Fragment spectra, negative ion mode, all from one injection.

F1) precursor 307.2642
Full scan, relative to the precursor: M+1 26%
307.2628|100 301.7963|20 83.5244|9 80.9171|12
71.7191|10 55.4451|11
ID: Composition C20H35O2-; not identified further. Possibly formed in the source. tR 6.5 min. CE 40.

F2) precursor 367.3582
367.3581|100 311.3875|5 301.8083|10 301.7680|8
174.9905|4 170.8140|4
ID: Tentative composition C24H47O2-. The spectrum may be mixed. tR 6.6 min. CE 40.

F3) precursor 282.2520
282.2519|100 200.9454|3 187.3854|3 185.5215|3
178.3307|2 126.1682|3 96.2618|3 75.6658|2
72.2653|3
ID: Tentative composition C18H33O2-. The selected precursor is its M+1 isotope peak. tR 6.6 min. CE 40.

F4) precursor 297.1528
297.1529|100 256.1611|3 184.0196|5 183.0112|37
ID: C16H25O3S-; most likely C16H26O3S as [M-H]-. No structure assigned. Likely class: Benzene and substituted derivatives. This scan alone may not settle the call. tR 6.6 min. CE 40.
Structure candidates for C16H26O3S [M-H]-, most likely first: 4-decan-3-ylbenzenesulfonic acid, CCCCCCCC(CC)c1ccc(S(=O)(=O)O)cc1, p=0.17; 4-decan-2-ylbenzenesulfonic acid, CCCCCCCCC(C)c1ccc(S(=O)(=O)O)cc1, p=0.06; 4-decylbenzenesulfonic acid, CCCCCCCCCCc1ccc(S(=O)(=O)O)cc1, p=0.04; 4-decan-5-ylbenzenesulfonic acid, CCCCCC(CCCC)c1ccc(S(=O)(=O)O)cc1, p=0.04; C10-LAS, CCCCCCC(CCC)c1ccc(S(=O)(=O)O)cc1, p=0.03; something else, p=0.66

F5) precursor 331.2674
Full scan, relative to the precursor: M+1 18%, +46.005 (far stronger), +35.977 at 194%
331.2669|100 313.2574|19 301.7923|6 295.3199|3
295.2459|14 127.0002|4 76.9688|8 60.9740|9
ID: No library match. Formula: undetermined. Neutral losses: H2O to 313.2574, 2 H2O to 295.2459. tR 6.6 min. CE 40.

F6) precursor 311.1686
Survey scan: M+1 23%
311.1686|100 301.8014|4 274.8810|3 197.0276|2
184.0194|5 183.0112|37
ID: Tentatively C11-LAS, CCCCCCC(CCCC)c1ccc(S(=O)(=O)O)cc1 or a related isomer (C17H28O3S, [M-H]-). This scan alone may not settle the call. tR 6.7 min. CE 40.
Structure candidates for C17H28O3S [M-H]-, most likely first: C11-LAS, CCCCCCC(CCCC)c1ccc(S(=O)(=O)O)cc1, p=0.17; 4-undecan-3-ylbenzenesulfonic acid, CCCCCCCCC(CC)c1ccc(S(=O)(=O)O)cc1, p=0.12; 4-undecylbenzenesulfonic acid, CCCCCCCCCCCc1ccc(S(=O)(=O)O)cc1, p=0.06; something else, p=0.65

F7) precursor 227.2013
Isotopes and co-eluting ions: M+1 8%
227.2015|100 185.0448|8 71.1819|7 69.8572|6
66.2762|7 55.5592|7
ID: Tentative composition C14H27O2-. This scan alone may not settle the call. tR 6.8 min. CE 40.

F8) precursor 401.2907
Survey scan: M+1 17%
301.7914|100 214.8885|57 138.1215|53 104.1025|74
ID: Tentative composition C22H41O6-. Much of the strong signal is not assigned to this ion. tR 6.8 min. CE 40.

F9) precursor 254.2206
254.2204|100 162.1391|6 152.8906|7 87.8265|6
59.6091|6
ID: Tentative composition C16H29O2-. The selected precursor is its M+1 isotope peak. tR 6.9 min. CE 40.

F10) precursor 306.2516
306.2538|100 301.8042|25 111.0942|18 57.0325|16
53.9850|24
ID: Tentative composition C20H33O2-. The selected precursor is its M+1 isotope peak. tR 6.9 min. CE 40.

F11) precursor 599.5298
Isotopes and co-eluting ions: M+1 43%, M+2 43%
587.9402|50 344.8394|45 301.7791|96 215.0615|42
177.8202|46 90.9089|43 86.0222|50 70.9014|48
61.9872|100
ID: Reads as inorganic or metal-containing ion. tR 6.9 min. CE 40.

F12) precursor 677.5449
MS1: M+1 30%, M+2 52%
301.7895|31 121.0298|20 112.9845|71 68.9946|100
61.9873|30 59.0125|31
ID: Tentative composition C38H74N2NaO6-. Another ion of the same compound would help confirm this. tR 7.0 min. CE 40.

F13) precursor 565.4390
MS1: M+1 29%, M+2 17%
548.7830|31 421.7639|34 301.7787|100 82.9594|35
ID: Tentative composition C35H62ClO3-. Another ion of the same compound would help confirm this. Much of the strong signal is not assigned to this ion. tR 7.1 min. CE 40.

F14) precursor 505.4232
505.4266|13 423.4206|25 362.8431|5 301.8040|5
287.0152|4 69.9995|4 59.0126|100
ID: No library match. Formula: undetermined. The spectrum may be mixed. tR 7.2 min. CE 40.

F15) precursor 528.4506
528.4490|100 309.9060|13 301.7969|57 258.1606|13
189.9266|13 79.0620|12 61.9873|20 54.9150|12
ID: Tentative composition C35H59O3-. The selected precursor is its M+1 isotope peak. tR 7.3 min. CE 40.

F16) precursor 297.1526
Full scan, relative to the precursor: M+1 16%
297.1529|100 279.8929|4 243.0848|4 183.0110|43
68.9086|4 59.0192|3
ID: Composition C16H25O3S-; not identified further. This scan alone may not settle the call. tR 7.3 min. CE 40.

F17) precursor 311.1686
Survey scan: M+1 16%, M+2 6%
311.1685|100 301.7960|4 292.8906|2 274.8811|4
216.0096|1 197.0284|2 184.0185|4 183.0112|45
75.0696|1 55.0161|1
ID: C17H27O3S-; most likely C17H28O3S as [M-H]-. No structure assigned. Likely class: Benzene and substituted derivatives. This scan alone may not settle the call. tR 7.3 min. CE 40.
Structure candidates for C17H28O3S [M-H]-, most likely first: 4-undecan-2-ylbenzenesulfonic acid, CCCCCCCCCC(C)c1ccc(S(=O)(=O)O)cc1, p=0.07; 4-undecan-3-ylbenzenesulfonic acid, CCCCCCCCC(CC)c1ccc(S(=O)(=O)O)cc1, p=0.05; something else, p=0.88

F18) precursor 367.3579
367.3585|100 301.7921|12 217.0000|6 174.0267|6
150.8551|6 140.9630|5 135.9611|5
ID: Tentative composition C24H47O2-. The spectrum may be mixed. tR 7.4 min. CE 40.

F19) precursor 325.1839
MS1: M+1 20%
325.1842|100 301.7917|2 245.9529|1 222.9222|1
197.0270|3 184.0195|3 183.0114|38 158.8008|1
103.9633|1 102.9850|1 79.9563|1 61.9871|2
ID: Peaks explained: 197.0270 C9H9O3S-, 183.0114 C8H7O3S-. Tentatively 4-dodecan-6-ylbenzenesulfonic acid, CCCCCCC(CCCCC)c1ccc(S(=O)(=O)O)cc1 or a related isomer (C18H30O3S, [M-H]-). Likely class: Benzene and substituted derivatives. tR 7.4 min. CE 40.
Structure candidates for C18H30O3S [M-H]-, most likely first: 4-dodecan-3-ylbenzenesulfonic acid, CCCCCCCCCC(CC)c1ccc(S(=O)(=O)O)cc1, p=0.30; 4-dodecan-2-ylbenzenesulfonic acid, CCCCCCCCCCC(C)c1ccc(S(=O)(=O)O)cc1, p=0.09; 4-dodecan-6-ylbenzenesulfonic acid, CCCCCCC(CCCCC)c1ccc(S(=O)(=O)O)cc1, p=0.03; 4-(4,6,8-trimethylnonan-3-yl)benzenesulfonic acid, CCC(c1ccc(S(=O)(=O)O)cc1)C(C)CC(C)CC(C)C, p=0.03; something else, p=0.55

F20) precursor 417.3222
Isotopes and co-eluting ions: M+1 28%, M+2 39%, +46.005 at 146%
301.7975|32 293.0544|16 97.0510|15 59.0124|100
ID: Tentative composition C23H45O6-. Another ion of the same compound would help confirm this. tR 7.5 min. CE 40.

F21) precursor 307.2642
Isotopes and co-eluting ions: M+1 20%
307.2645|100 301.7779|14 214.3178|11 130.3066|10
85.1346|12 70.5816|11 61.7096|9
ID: Composition C20H35O2-; not identified further. Possibly formed in the source. tR 7.5 min. CE 40.

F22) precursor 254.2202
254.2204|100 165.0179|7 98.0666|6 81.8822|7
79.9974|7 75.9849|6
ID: Tentative composition C16H29O2-. The selected precursor is its M+1 isotope peak. tR 7.5 min. CE 40.

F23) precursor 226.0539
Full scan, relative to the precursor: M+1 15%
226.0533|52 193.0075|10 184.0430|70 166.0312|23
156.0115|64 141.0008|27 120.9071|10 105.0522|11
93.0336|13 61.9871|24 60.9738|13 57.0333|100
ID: Tentative composition C10H12NO3S-. This spectrum alone may not be enough to confirm it. tR 7.6 min. CE 40.

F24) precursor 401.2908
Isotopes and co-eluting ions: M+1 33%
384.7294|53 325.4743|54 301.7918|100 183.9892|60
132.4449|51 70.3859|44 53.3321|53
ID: Tentative composition C22H41O6-. This scan alone may not settle the call. Much of the strong signal is not assigned to this ion. tR 7.7 min. CE 40.

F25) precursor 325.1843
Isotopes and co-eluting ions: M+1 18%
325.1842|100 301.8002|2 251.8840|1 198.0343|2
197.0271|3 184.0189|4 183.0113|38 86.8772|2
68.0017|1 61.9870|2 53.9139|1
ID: C18H29O3S-; most likely C18H30O3S as [M-H]-. No structure assigned. Likely class: Benzene and substituted derivatives. This scan alone may not settle the call. tR 8.0 min. CE 40.
Structure candidates for C18H30O3S [M-H]-, most likely first: 4-dodecan-3-ylbenzenesulfonic acid, CCCCCCCCCC(CC)c1ccc(S(=O)(=O)O)cc1, p=0.16; 4-dodecan-6-ylbenzenesulfonic acid, CCCCCCC(CCCCC)c1ccc(S(=O)(=O)O)cc1, p=0.11; 4-dodecan-2-ylbenzenesulfonic acid, CCCCCCCCCCC(C)c1ccc(S(=O)(=O)O)cc1, p=0.06; Dodecylbenzenesulfonic acid, CCCCCCCCCCCCc1ccc(S(=O)(=O)O)cc1, p=0.05; something else, p=0.62

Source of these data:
Acquired on: Thermo Q Exactive HF hybrid Orbitrap
Study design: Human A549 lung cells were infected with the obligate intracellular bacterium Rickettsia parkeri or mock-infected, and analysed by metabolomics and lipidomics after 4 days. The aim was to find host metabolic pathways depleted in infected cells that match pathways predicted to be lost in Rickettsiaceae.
Run type: blank
Project: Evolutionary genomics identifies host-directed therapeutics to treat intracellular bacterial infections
